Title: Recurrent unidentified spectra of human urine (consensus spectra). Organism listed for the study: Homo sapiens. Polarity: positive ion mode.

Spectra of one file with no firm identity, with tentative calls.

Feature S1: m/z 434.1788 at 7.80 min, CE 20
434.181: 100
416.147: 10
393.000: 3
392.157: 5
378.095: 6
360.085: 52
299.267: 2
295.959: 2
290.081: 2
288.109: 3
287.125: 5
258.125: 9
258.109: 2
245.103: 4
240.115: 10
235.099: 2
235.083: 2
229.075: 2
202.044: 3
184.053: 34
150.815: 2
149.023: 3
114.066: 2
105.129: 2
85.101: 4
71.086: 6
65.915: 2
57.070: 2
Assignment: Low-mass fragments fit 85.101 C6H13+, 71.086 C5H11+. Formula: undetermined. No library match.

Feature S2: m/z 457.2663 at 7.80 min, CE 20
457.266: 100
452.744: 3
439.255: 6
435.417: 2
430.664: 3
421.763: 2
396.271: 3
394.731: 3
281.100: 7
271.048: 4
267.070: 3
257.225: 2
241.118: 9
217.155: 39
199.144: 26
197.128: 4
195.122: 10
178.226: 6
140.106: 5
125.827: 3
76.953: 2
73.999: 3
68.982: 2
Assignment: Neutral losses: H2O to 439.255. Candidate ion formulas, none certain: C21H37N4O7+ (39% of fragment height). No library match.

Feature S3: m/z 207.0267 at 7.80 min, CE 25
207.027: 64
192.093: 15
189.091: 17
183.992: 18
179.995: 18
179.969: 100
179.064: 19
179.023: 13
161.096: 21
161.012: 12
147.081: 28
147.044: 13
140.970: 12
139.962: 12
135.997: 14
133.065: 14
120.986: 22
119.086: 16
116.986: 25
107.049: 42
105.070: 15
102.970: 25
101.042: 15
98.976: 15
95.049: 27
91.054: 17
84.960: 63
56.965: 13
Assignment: Tentative composition C8H8NaO5+. This scan alone may not settle the call.

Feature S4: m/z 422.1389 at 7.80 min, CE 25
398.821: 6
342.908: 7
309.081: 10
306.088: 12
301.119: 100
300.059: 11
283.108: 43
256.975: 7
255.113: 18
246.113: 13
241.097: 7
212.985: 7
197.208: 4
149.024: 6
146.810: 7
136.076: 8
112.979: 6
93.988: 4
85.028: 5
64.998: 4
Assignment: Low-mass fragments fit 136.076 C8H10NO+, 85.028 C4H5O2+. Formula: undetermined. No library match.

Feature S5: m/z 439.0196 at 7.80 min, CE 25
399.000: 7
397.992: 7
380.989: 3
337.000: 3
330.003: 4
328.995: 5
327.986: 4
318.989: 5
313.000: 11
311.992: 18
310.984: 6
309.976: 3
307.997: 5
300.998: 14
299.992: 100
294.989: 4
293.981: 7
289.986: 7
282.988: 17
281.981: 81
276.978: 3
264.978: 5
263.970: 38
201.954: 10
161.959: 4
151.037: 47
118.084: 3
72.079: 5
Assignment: Probably not a sample metabolite as such: iron adduct ion, FeC16H17NO10+.

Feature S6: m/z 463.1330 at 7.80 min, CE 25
463.133: 100 [C19H24N2NaO10+ precursor]
445.123: 21 [C19H22N2NaO9+ loss of H2O]
421.139: 6
403.129: 4
390.110: 7
383.125: 3
383.066: 3
365.111: 5
348.167: 4
324.316: 3
315.163: 3
315.112: 3
296.865: 3
287.137: 3 [C14H20N2NaO3+]
287.102: 24 [C13H16N2NaO4+]
269.090: 10 [C13H14N2NaO3+]
268.024: 3
267.060: 3 [C9H12N2NaO6+]
259.744: 3
253.086: 7 [C16H13O3+]
241.096: 3 [C12H14N2NaO2+]
241.002: 3
235.075: 3 [C16H11O2+]
209.179: 3
209.081: 5 [C11H13O4+]
205.096: 3 [C9H14N2NaO2+]
198.111: 3
152.031: 3 [C5H7NNaO3+]
Assignment: Tentative composition C19H24N2NaO10+. This scan alone may not settle the call.

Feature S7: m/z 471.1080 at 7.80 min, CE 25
453.097: 6 [C19H21N2O9S+ loss of H2O]
440.084: 4
429.095: 26
391.064: 16
313.086: 40 [C13H17N2O5S+]
295.076: 26 [C13H15N2O4S+]
294.989: 14
288.072: 32 [C11H14NO8+]
271.075: 40 [C11H15N2O4S+]
270.062: 22 [C11H12NO7+]
253.065: 11
246.061: 16 [C9H12NO7+]
228.051: 15 [C9H10NO6+]
225.070: 19
215.032: 46
208.043: 100 [C10H10NO2S+]
199.022: 6 [C12H7OS+]
184.043: 10 [C8H10NO2S+]
182.027: 21 [C8H8NO2S+]
181.011: 4
177.055: 10 [C10H9O3+]
166.032: 8 [C8H8NOS+]
141.019: 30 [C6H5O4+]
140.016: 4
130.050: 16 [C5H8NO3+]
112.040: 53 [C5H6NO2+]
105.062: 4
88.039: 9 [C3H6NO2+]
Assignment: Tentative composition C19H23N2O10S+.

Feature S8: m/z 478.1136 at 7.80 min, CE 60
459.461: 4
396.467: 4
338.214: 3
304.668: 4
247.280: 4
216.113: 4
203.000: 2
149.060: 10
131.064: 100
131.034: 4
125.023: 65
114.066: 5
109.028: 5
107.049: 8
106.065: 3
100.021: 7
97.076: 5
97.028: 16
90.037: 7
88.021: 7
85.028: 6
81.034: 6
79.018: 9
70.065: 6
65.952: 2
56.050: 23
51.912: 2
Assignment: Low-mass fragments fit 125.023 C6H5O3+, 114.066 C4H8N3O+, 107.049 C7H7O+, 97.028 C5H5O2+, 85.028 C4H5O2+, 81.034 C5H5O+, 79.018 C5H3O+, 70.065 C4H8N+, 56.050 C3H6N+. Formula: undetermined. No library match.

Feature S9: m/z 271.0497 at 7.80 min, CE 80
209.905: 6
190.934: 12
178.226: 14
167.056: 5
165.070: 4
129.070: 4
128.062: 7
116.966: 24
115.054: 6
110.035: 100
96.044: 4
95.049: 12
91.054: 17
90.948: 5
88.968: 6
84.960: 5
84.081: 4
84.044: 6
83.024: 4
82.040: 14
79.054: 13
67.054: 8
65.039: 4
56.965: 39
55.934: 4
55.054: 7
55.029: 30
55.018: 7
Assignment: Likely siloxane background ion. This scan alone may not settle the call.

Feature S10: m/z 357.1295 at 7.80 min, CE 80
190.934: 3
181.097: 7 [C9H13N2O2+]
178.224: 3
176.070: 3
163.087: 3
136.100: 12 [C8H12N2+•]
135.092: 100 [C8H11N2+]
135.044: 5 [C8H7O2+]
125.071: 14 [C6H9N2O+]
122.084: 15 [C7H10N2+•]
121.076: 5 [C7H9N2+]
116.966: 4
113.107: 6 [C6H13N2+]
109.076: 4 [C6H9N2+]
96.081: 4
95.049: 6 [C6H7O+]
94.065: 3
91.054: 10 [C7H7+]
90.948: 4
86.096: 4 [C5H12N+]
85.040: 13 [C3H5N2O+]
80.049: 5 [C5H6N+]
79.054: 4 [C6H7+]
70.065: 3
69.070: 3
67.054: 4 [C5H7+]
66.034: 5 [C4H4N+]
56.965: 12
Assignment: Tentative composition C15H21N2O8+.

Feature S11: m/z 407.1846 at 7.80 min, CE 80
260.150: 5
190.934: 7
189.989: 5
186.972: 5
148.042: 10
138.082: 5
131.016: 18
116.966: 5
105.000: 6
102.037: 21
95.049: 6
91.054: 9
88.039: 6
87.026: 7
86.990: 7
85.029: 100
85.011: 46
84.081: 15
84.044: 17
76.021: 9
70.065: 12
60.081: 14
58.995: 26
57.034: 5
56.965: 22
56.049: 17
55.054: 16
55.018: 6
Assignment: Low-mass fragments fit 95.049 C6H7O+, 91.054 C7H7+, 88.039 C3H6NO2+, 85.029 C4H5O2+, 84.081 C5H10N+, 84.044 C4H6NO+, 70.065 C4H8N+, 60.081 C3H10N+, 57.034 C3H5O+, 56.049 C3H6N+, 55.054 C4H7+, 55.018 C3H3O+. Commonly read as 85.029 (the acylcarnitine marker), 84.044 (glutamate or glutamine fragment), though other structures fit. Candidate ion formulas, none certain: C17H31N2O7S+ (82% of fragment height). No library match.

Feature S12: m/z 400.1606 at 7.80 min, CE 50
189.090: 3
178.225: 6
166.050: 4 [C8H8NO3+]
144.066: 60 [C6H10NO3+]
128.071: 3
122.060: 2
121.064: 2
116.070: 4
114.066: 2
107.049: 2
98.060: 12 [C5H8NO+]
95.049: 2
91.054: 3
88.039: 100 [C3H6NO2+]
85.029: 2
84.045: 3
82.065: 4
70.065: 2
Assignment: Tentative composition C18H26NO9+.

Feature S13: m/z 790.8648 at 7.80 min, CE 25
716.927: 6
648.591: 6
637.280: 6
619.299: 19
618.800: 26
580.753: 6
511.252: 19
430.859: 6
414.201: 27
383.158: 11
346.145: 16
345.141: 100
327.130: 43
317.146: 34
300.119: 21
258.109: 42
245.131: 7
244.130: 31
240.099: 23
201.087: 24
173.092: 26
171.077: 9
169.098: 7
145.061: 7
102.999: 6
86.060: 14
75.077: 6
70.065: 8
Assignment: Low-mass fragments fit 173.092 C7H13N2O3+, 171.077 C7H11N2O3+, 169.098 C8H13N2O2+, 145.061 C5H9N2O3+, 86.060 C4H8NO+, 70.065 C4H8N+. Formula: undetermined. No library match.

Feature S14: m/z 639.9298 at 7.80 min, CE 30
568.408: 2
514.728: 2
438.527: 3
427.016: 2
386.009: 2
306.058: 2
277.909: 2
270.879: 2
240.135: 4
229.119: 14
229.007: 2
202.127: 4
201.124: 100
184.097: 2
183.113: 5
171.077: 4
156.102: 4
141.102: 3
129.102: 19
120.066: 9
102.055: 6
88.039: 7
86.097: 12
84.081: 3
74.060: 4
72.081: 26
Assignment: Low-mass fragments fit 129.102 C6H13N2O+, 120.066 C4H10NO3+, 102.055 C4H8NO2+, 88.039 C3H6NO2+, 86.097 C5H12N+, 72.081 C4H10N+. Formula: undetermined. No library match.

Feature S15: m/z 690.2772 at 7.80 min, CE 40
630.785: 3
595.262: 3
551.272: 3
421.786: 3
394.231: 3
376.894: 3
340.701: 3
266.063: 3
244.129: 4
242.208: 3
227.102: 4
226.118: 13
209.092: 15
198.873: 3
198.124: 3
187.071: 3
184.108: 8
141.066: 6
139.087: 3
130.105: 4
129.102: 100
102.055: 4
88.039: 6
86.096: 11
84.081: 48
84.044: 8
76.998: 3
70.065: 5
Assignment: Low-mass fragments fit 141.066 C6H9N2O2+, 129.102 C6H13N2O+, 88.039 C3H6NO2+, 86.096 C5H12N+, 84.081 C5H10N+, 84.044 C4H6NO+. Commonly read as 84.081 (lysine or pipecolate immonium), though other structures fit. Formula: undetermined. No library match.

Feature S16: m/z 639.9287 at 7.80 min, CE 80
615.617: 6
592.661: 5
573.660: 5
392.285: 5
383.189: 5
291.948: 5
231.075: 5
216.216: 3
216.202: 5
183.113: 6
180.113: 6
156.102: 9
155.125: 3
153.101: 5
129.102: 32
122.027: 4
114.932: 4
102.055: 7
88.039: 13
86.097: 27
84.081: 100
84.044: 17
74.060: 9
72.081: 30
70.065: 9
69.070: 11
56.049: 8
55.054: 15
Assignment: Low-mass fragments fit 156.102 C8H14NO2+, 129.102 C6H13N2O+, 102.055 C4H8NO2+, 88.039 C3H6NO2+, 86.097 C5H12N+, 84.081 C5H10N+, 84.044 C4H6NO+, 74.060 C3H8NO+, 72.081 C4H10N+, 70.065 C4H8N+, 69.070 C5H9+, 56.049 C3H6N+, 55.054 C4H7+. Commonly read as 86.097 (leucine or isoleucine immonium), 84.081 (lysine or pipecolate immonium), 84.044 (glutamate or glutamine fragment), though other structures fit. Formula: undetermined. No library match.

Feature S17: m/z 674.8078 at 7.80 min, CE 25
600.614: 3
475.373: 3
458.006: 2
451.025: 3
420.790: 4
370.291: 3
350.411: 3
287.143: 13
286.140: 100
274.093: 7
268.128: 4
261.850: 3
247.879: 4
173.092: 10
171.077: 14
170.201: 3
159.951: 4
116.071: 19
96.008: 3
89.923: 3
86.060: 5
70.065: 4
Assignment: Low-mass fragments fit 173.092 C7H13N2O3+, 171.077 C7H11N2O3+, 116.071 C5H10NO2+. Formula: undetermined. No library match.

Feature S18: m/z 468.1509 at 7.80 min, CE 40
414.238: 3
381.740: 2
381.711: 2
304.746: 2
292.155: 3
292.119: 23 [C15H18NO5+]
268.082: 2
260.259: 2
215.022: 3
187.003: 3
177.055: 6 [C10H9O3+]
176.959: 2
154.087: 100 [C8H12NO2+]
136.076: 71 [C8H10NO+]
121.029: 22 [C7H5O2+]
114.066: 6
108.081: 4 [C7H10N+]
107.925: 2
70.065: 4 [C4H8N+]
Assignment: C21H26NO11+; most likely C21H25NO11 as [M+H]+. No structure assigned.

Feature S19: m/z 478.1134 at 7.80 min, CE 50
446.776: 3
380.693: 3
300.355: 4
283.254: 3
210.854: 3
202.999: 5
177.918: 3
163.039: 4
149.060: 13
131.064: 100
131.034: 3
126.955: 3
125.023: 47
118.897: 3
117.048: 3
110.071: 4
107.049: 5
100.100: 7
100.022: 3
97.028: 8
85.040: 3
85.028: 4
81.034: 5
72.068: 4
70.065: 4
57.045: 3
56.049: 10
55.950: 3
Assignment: Low-mass fragments fit 125.023 C6H5O3+, 107.049 C7H7O+, 97.028 C5H5O2+, 56.049 C3H6N+. Formula: undetermined. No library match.
